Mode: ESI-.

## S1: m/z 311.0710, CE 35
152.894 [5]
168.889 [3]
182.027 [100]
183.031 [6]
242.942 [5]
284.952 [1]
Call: Composition C13H15N2O5S-; not identified further.

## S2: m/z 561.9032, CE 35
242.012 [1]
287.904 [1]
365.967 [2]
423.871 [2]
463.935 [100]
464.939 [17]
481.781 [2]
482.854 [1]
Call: Likely inorganic or metal-containing ion. (p = 0.65).

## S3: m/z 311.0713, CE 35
182.034 [100] C7H6N2O4-•
183.027 [10] C12H7S-
183.037 [5]
Call: Composition C13H15N2O5S-; not identified further. Class: Carboxylic acids and derivatives. This scan alone may not settle the call. (p = 0.91).
